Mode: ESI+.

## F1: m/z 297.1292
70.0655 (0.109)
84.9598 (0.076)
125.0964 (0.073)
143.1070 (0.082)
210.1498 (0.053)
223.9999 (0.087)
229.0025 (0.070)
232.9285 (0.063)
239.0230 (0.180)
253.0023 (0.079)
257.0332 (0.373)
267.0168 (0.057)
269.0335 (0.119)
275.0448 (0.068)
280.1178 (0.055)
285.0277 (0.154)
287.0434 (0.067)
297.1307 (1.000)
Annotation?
Low-mass fragments fit 143.1070 C8H15O2+, 70.0655 C4H8N+. Possible markers: 70.0655 (proline immonium). No formula scored well. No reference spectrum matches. Retention 48 s.

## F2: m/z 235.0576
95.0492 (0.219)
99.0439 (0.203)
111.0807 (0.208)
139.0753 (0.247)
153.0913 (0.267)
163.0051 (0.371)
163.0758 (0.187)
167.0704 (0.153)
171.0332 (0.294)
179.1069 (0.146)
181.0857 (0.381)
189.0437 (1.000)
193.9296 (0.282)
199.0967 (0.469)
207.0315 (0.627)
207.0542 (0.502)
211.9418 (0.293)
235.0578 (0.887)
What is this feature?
Ion formula probably C10H12NaO5+. A better scan would help confirm this. Some main peaks are unassigned, so the spectrum may be mixed. Retention 48 s.

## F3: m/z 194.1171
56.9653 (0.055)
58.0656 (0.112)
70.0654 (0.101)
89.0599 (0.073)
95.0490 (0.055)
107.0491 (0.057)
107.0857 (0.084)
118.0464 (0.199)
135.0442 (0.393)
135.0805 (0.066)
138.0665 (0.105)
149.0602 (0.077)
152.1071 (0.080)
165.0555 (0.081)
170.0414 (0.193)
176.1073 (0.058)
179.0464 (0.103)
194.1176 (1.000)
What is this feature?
C11H16NO2+; most likely C11H15NO2 as [M+H]+. No structure assigned. Retention 52 s.
Annotated peaks: m/z 194.1176 C11H16NO2+ (precursor) | m/z 176.1073 C11H14NO+ (H2O lost) | m/z 152.1071 C9H14NO+ (C2H2O lost) | m/z 149.0602 C9H9O2+ (C2H7N lost) | m/z 135.0442 C8H7O2+ (C3H9N lost) | m/z 107.0857 C8H11+ (C3H5NO2 lost) | m/z 107.0491 C7H7O+ (C4H9NO lost) | m/z 95.0490 C6H7O+ (C5H9NO lost) | m/z 70.0654 C4H8N+ | m/z 58.0656 C3H8N+

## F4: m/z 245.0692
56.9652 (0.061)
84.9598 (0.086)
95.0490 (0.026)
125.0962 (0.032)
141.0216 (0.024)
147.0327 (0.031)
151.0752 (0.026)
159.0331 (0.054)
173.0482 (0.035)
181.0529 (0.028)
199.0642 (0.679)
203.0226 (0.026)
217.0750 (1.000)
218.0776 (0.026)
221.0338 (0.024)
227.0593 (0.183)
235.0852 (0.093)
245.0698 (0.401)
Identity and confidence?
Reads as metal adduct ion. Retention 51 s.

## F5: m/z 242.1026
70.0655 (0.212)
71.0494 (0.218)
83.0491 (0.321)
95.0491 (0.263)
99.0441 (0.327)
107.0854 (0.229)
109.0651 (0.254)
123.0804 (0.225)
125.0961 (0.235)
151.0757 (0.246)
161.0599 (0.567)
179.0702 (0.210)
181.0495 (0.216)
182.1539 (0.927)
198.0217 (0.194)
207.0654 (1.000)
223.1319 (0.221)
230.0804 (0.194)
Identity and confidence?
Ion formula probably C11H16NO5+. Another ion of the same compound would help confirm this. Retention 54 s.
Annotated peaks: m/z 207.0654 C11H11O4+ (H2O + NH3 lost) | m/z 181.0495 C9H9O4+ (C2H7NO lost) | m/z 179.0702 C10H11O3+ (CH5NO2 lost) | m/z 161.0599 C10H9O2+ (CH7NO3 lost) | m/z 151.0757 C9H11O2+ (C2H5NO3 lost) | m/z 109.0651 C7H9O+ | m/z 107.0854 C8H11+ | m/z 99.0441 C5H7O2+ | m/z 95.0491 C6H7O+ | m/z 83.0491 C5H7O+ | m/z 71.0494 C4H7O+

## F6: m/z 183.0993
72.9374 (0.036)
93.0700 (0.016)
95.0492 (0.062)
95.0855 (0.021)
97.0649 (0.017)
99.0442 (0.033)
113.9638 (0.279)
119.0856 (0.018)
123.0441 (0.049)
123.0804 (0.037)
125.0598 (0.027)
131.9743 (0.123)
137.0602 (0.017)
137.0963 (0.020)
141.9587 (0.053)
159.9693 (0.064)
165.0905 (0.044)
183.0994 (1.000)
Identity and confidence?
Ion formula probably C6H11N6O+. A better scan would help confirm this. Retention 50 s.

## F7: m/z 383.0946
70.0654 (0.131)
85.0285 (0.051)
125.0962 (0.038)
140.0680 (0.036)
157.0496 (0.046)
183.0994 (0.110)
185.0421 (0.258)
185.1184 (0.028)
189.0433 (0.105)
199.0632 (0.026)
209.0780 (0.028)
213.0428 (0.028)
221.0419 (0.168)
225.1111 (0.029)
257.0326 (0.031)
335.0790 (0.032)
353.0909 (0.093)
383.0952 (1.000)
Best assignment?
Mass differences fit C6H10O5 to 221.0419. Low-mass fragments fit 85.0285 C4H5O2+, 70.0654 C4H8N+. Possible markers: 70.0654 (proline immonium). No formula scored well. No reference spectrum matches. Retention 53 s.

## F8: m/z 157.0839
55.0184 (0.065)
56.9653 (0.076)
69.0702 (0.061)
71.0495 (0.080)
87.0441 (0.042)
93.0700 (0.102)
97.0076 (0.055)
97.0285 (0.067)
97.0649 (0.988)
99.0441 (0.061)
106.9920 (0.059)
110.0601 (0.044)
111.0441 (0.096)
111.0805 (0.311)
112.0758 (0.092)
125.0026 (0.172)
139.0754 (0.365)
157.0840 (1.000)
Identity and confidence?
Ion formula probably C6H14NaO3+. A better scan would help confirm this. Retention 48 s.
Annotated peaks: m/z 157.0840 C6H14NaO3+ (precursor) | m/z 97.0649 C6H9O+ (H5NaO2 lost) | m/z 87.0441 C4H7O2+ (C2H7NaO lost) | m/z 71.0495 C4H7O+ (C2H7NaO2 lost) | m/z 69.0702 C5H9+ (CH5NaO3 lost) | m/z 55.0184 C3H3O+

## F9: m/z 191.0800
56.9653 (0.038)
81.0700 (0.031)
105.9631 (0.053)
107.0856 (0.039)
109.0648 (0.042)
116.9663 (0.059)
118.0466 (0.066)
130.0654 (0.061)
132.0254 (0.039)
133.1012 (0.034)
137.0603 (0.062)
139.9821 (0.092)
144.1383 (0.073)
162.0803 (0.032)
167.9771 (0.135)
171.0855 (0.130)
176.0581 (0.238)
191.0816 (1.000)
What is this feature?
C10H11N2O2+; most likely C10H10N2O2 as [M+H]+. No structure assigned. Retention 52 s.

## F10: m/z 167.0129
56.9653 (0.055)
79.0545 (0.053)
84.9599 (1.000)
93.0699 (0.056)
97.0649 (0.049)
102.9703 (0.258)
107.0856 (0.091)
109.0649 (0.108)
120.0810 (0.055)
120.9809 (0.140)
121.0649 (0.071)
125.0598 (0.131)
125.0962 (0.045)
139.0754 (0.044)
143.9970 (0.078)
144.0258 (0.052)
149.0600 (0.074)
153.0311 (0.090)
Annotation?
Likely calcium adduct ion: CaC5H7N2O2+. A better scan would help confirm this. Retention 49 s.

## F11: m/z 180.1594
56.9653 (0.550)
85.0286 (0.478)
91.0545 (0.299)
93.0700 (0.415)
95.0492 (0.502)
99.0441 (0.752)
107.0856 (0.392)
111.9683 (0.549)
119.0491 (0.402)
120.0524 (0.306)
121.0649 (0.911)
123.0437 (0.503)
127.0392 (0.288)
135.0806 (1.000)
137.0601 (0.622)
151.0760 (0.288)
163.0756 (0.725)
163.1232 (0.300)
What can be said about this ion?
Ion formula probably C8H22NO3+. Another ion of the same compound would help confirm this. Some main peaks are unassigned, so the spectrum may be mixed. Retention 47 s.

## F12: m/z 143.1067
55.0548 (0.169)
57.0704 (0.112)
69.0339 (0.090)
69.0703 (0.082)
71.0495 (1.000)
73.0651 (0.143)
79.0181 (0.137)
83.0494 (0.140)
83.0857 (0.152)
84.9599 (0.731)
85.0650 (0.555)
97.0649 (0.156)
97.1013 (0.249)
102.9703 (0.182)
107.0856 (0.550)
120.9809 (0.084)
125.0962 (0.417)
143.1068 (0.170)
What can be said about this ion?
C8H15O2+; most likely C8H14O2 as [M+H]+. No structure assigned. Retention 48 s.
Annotated peaks: m/z 143.1068 C8H15O2+ (precursor) | m/z 107.0856 C8H11+ (2 H2O lost) | m/z 97.1013 C7H13+ (CH2O2 lost) | m/z 97.0649 C6H9O+ (C2H6O lost) | m/z 85.0650 C5H9O+ (C3H6O lost) | m/z 83.0857 C6H11+ (C2H4O2 lost) | m/z 83.0494 C5H7O+ (C3H8O lost) | m/z 73.0651 C4H9O+ (C4H6O lost) | m/z 71.0495 C4H7O+ (C4H8O lost) | m/z 69.0703 C5H9+ (C3H6O2 lost) | m/z 69.0339 C4H5O+ (C4H10O lost) | m/z 57.0704 C4H9+ (C4H6O2 lost) | m/z 55.0548 C4H7+ (C4H8O2 lost)

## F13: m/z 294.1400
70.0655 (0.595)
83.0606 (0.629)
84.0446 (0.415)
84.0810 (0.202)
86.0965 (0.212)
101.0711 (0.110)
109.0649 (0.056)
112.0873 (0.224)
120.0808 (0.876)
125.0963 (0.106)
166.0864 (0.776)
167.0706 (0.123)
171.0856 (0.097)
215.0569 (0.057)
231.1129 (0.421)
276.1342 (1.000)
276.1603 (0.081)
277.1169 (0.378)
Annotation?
Low-mass fragments fit 101.0711 C4H9N2O+, 86.0965 C5H12N+, 84.0810 C5H10N+, 84.0446 C4H6NO+, 83.0606 C4H7N2+, 70.0655 C4H8N+. Possible markers: 86.0965 (leucine or isoleucine immonium), 84.0810 (lysine or pipecolate immonium), 84.0446 (glutamate or glutamine fragment). No formula scored well. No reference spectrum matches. Retention 55 s.

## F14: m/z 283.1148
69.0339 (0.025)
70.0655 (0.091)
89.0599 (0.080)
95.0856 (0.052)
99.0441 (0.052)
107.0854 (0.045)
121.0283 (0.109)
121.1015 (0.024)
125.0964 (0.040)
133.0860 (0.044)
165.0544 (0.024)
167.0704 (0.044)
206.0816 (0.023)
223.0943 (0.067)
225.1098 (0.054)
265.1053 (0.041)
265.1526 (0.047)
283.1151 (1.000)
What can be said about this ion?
Mass differences fit H2O to 265.1053, C2H4O2 to 223.0943. Low-mass fragments fit 107.0854 C8H11+, 95.0856 C7H11+, 89.0599 C4H9O2+, 70.0655 C4H8N+, 69.0339 C4H5O+. Possible markers: 89.0599 (polyethylene glycol unit), 70.0655 (proline immonium). No formula scored well. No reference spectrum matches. Retention 55 s.

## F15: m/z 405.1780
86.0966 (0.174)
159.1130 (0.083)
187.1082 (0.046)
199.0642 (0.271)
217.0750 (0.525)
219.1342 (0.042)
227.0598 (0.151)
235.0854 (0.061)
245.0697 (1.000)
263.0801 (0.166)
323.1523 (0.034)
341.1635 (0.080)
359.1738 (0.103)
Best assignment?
Mass differences fit CH2O2 to 359.1738. Low-mass fragments fit 86.0966 C5H12N+. Possible markers: 86.0966 (leucine or isoleucine immonium). No formula scored well. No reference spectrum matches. Retention 54 s.

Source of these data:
Species: Homo sapiens
MS platform: Q Exactive
Preparation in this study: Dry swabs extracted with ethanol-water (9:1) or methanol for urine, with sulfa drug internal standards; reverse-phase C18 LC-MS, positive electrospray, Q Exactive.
Sample metadata: clinical group: healthy; material: oral cavity; extract: ethanol-water (9:1); method: C18 positive ESI, Q Exactive
Study: Amerindians UrbanizationGradient
MassIVE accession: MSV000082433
